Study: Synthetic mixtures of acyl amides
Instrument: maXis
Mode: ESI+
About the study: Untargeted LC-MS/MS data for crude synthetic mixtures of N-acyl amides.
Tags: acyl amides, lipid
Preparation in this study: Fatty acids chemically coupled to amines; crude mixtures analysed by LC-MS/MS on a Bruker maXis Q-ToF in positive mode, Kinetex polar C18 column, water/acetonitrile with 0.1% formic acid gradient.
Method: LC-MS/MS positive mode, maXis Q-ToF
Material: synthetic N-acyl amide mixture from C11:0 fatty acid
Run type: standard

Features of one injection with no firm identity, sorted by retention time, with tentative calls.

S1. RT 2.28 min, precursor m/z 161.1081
91.0539 7 C7H7+ loss of C3H6N2
103.0549 1
105.0463 1
115.0549 17 C9H7+ loss of CH6N2
116.0542 3
117.0697 23 C9H9+ loss of CH4N2
118.0674 4
127.0555 6
128.0530 4
129.0548 1
132.0805 1
142.0645 3
143.0735 35 C10H9N+•
144.0808 100 C10H10N+ loss of NH3
145.0842 13
146.0709 1
146.0889 1
155.0617 11
156.0626 2
Best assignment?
[M+H]+ of C10H12N2, probably Tryptamine, NCCc1c[nH]c2ccccc12. Likely class: Indoles and derivatives.
Chance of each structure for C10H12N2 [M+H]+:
  Tryptamine, NCCc1c[nH]c2ccccc12 0.83
  something else 0.17

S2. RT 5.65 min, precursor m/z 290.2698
88.0754 21 C4H10NO+
118.0859 7 C5H12NO2+
122.0788 3
163.0351 3
242.2491 100 C15H32NO+ loss of CH4O2
243.2522 18
244.2536 3
272.2599 8 C16H34NO2+ loss of H2O
290.2691 49 C16H36NO3+ precursor
Identity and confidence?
Ion C16H36NO3+, likely [M+H]+ of C16H35NO3; structure open. Likely class: Organonitrogen compounds.
Chance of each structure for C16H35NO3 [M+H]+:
  N,N-bis(2-hydroxyethyl)dodecan-1-amine oxide, CCCCCCCCCCCC[N+]([O-])(CCO)CCO 0.46
  something else 0.54

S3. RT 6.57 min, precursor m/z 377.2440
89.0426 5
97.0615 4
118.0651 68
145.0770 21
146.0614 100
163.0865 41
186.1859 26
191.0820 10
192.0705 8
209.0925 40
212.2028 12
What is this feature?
Small ions: 145.0770 C9H9N2+, 118.0651 C8H8N+. No confident formula. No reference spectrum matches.

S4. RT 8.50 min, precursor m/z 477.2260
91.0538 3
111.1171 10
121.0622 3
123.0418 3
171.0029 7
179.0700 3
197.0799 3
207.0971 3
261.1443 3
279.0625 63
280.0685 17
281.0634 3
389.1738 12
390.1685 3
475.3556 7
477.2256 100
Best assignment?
The ion is C27H34NaO6+.

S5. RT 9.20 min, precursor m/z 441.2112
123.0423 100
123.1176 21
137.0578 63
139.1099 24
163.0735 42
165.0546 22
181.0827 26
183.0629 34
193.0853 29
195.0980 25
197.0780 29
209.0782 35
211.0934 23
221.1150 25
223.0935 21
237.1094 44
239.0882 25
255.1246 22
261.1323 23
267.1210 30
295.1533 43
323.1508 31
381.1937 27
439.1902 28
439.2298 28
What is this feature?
Mass differences fit C6H10O4 to 295.1533. Small ions: 123.1176 C9H15+. No confident formula. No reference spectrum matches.

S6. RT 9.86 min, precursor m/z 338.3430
81.0714 54
83.0864 100 C6H11+
85.1007 15 C6H13+
86.0609 37 C4H8NO+
93.0712 33
95.0862 61 C7H11+
97.0650 47 C6H9O+
97.1020 77 C7H13+
100.0768 56 C5H10NO+
107.0867 57 C8H11+
109.1011 55 C8H13+
111.0806 59 C7H11O+
111.1170 40 C8H15+
114.0920 59 C6H12NO+
121.1017 84 C9H13+
125.0964 38 C8H13O+
128.1077 29 C7H14NO+
135.1169 80 C10H15+
136.1208 25
137.1333 15 C10H17+
139.1123 37 C9H15O+
142.1224 36 C8H16NO+
149.1333 69 C11H17+
151.1482 14 C11H19+
153.1288 21 C10H17O+
156.1386 18 C9H18NO+
163.1496 39 C12H19+
167.1446 15
177.1633 30
184.1730 14
198.1868 17 C12H24NO+
226.2164 15 C14H28NO+
247.2417 14
303.3068 36
321.3163 36 C22H41O+ loss of NH3
338.3443 77 C22H44NO+ precursor
What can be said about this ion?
Ion C22H44NO+, likely [M+H]+ of C22H43NO; structure open. Likely class: Fatty Acyls.

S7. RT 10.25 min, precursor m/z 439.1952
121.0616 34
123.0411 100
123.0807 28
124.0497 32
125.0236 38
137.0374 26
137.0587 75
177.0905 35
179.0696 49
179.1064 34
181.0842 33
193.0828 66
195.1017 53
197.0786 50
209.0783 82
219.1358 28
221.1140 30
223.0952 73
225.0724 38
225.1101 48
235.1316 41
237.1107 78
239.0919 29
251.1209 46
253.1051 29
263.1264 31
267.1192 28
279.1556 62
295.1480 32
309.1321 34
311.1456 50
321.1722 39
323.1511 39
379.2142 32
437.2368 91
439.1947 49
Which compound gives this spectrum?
Small ions: 125.0236 C6H5O3+, 123.0807 C8H11O+. No confident formula. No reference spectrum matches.

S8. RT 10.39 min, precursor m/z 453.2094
119.0854 20 C9H11+
121.0635 27 C6H10NaO+
123.0412 50
165.0923 21 C10H13O2+
177.0877 17
179.0682 35 C8H12NaO3+
179.1072 20 C11H15O2+
181.0464 21
181.0810 21
193.0837 47 C9H14NaO3+
195.1006 29 C9H16NaO3+
207.1003 35 C10H16NaO3+
209.0815 100
221.1176 17 C13H17O3+
223.0931 35
235.0950 30 C11H16NaO4+
235.1346 15 C14H19O3+
237.1102 33 C11H18NaO4+
249.1121 23 C14H17O4+
251.1241 29
267.1229 22 C14H19O5+
279.1208 25 C13H20NaO5+
281.1363 16 C13H22NaO5+
323.1445 22
325.1633 42 C15H26NaO6+
393.2225 20
451.1962 17
451.2349 51
What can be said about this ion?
Best ion formula, uncertain: C21H34NaO9+. This scan alone may not settle the call.

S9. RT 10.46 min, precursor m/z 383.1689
107.0471 31 C5H8NaO+
121.0631 70 C6H10NaO+
123.0424 100
125.0229 42 C6H5O3+
137.0564 80
138.0640 27
139.0361 48 C5H8NaO3+
163.0715 54
165.0534 45 C7H10NaO3+
167.0581 28
179.0684 56 C8H12NaO3+
179.1051 32 C9H16NaO2+
181.0840 32 C8H14NaO3+
183.0623 54
191.0700 27 C11H11O3+
193.0864 28 C11H13O3+
195.0964 54
197.0765 35
209.0785 59
209.1145 28 C10H18NaO3+
223.0977 55 C12H15O4+
237.1082 75
249.1062 28
251.0868 34
251.1272 36
253.1052 53 C11H18NaO5+
253.1414 27 C12H22NaO4+
255.1215 74 C11H20NaO5+
265.1039 28
267.1180 29
293.1401 28 C16H21O5+ loss of CH7NaO3
293.1699 27
295.1532 36 C14H24NaO5+ loss of C3H4O3
323.1465 38 C15H24NaO6+ loss of C2H4O2
337.1605 29
381.1883 98
Best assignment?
Best ion formula, uncertain: C17H28NaO8+.

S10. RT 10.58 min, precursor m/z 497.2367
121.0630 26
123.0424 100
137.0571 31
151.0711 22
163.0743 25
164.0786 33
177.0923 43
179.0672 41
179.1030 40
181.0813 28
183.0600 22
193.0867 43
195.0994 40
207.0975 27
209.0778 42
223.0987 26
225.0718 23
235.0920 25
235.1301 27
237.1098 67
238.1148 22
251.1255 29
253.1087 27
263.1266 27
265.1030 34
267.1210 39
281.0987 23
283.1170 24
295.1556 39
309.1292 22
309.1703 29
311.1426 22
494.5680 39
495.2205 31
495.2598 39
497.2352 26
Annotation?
Best ion formula, uncertain: C23H38NaO10+.

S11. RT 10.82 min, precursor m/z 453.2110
123.0429 80
137.0549 32
139.0715 25
163.0713 21
165.0545 19 C9H9O3+
179.0682 43 C8H12NaO3+
191.0678 36 C9H12NaO3+
193.0831 38 C9H14NaO3+
195.0710 25
195.1025 30 C11H15O3+
205.0820 19
209.0804 100
221.1157 43 C11H18NaO3+
223.0953 40 C10H16NaO4+
235.1319 27 C12H20NaO3+
237.1113 65 C11H18NaO4+
249.1044 23
251.0953 19
253.1046 23 C11H18NaO5+
265.1071 42 C14H17O5+
265.1382 24
267.1247 27
281.0994 25
281.1394 35 C15H21O5+
283.1150 19
295.1503 24
305.2090 21 C17H30NaO3+
311.1849 21 C15H28NaO5+
323.1449 27
325.1628 46 C15H26NaO6+
333.1678 22 C17H26NaO5+
349.2038 19
381.1881 22
451.1910 29
451.2294 43
453.2147 21 C21H34NaO9+ precursor
Which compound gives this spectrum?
Ion C21H34NaO9+, likely [M+Na]+ of C21H34O9; structure open.

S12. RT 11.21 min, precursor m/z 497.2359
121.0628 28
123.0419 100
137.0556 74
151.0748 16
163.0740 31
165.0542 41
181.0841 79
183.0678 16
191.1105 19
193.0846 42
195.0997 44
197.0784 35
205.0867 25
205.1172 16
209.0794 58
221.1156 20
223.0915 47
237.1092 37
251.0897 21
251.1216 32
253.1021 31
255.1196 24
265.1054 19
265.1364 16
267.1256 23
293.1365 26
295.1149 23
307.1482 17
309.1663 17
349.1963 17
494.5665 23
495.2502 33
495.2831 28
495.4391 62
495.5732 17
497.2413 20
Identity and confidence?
Best ion formula, uncertain: C23H38NaO10+.

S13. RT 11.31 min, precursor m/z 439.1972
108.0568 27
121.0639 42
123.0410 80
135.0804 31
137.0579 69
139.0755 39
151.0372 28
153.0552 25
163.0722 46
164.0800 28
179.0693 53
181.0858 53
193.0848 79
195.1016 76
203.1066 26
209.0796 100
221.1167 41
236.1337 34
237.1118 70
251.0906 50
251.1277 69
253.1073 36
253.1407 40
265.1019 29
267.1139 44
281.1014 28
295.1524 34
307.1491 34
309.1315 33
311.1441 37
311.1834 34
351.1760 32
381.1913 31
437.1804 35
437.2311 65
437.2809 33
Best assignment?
Small ions: 153.0552 C8H9O3+, 135.0804 C9H11O+. No confident formula. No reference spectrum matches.

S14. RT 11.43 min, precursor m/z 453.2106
113.0608 22 C6H9O2+
121.0621 52 C6H10NaO+
123.0442 86
124.0480 23
137.0559 28
163.0747 18
165.0521 26 C7H10NaO3+
177.0879 22
179.0677 17 C8H12NaO3+
181.0829 27
183.0649 17 C9H11O4+
193.0824 45
195.1003 27 C9H16NaO3+
205.0893 19
207.1006 17 C10H16NaO3+
209.0821 100
223.0941 39 C10H16NaO4+
235.0992 21
235.1301 29
237.1088 32
249.1126 25 C14H17O4+
251.1247 28
253.1006 28
265.1416 20 C13H22NaO4+
281.1355 24
293.1392 18 C16H21O5+
295.1492 27
323.1433 20
325.1661 19 C17H25O6+
338.1642 17
381.1946 20
391.2508 17
392.2166 18
451.1970 38
451.2704 29
453.2122 24 C21H34NaO9+ precursor
Identity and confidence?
Ion C21H34NaO9+, likely [M+Na]+ of C21H34O9; structure open.

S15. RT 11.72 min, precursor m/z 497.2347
121.0625 50 C6H10NaO+
123.0413 100
137.0575 58 C6H10NaO2+
163.0732 28 C8H12NaO2+
177.0903 68
179.0660 80
179.1066 53 C11H15O2+
181.0850 84 C8H14NaO3+
193.0878 32
195.0994 52 C9H16NaO3+
197.0816 51 C10H13O4+
205.0814 53
207.0996 30 C10H16NaO3+
209.0766 44
221.1179 48 C13H17O3+
223.0948 29 C10H16NaO4+
225.0748 30 C9H14NaO5+
235.1339 38 C14H19O3+
237.1087 68
239.0921 52 C12H15O5+
251.1270 61 C12H20NaO4+
253.1057 50 C11H18NaO5+
253.1382 29
255.1206 34 C11H20NaO5+
265.1055 37 C12H18NaO5+
267.1229 47 C14H19O5+
279.1270 30
293.1345 54
295.1192 29 C15H19O6+
295.1504 30
307.1547 55 C17H23O5+
323.1499 41 C17H23O6+
353.1889 33
365.1552 39
494.5631 35
495.2774 42
What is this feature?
Best ion formula, uncertain: C23H38NaO10+.

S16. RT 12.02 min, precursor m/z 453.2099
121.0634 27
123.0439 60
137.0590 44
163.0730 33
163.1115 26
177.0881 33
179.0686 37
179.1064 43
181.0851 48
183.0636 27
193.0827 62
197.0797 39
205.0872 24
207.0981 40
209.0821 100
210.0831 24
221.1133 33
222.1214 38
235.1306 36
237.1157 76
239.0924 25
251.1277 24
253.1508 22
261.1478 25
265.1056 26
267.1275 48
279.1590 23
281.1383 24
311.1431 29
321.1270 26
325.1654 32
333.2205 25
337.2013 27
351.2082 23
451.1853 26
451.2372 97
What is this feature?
Best ion formula, uncertain: C21H34NaO9+. This scan alone may not settle the call.
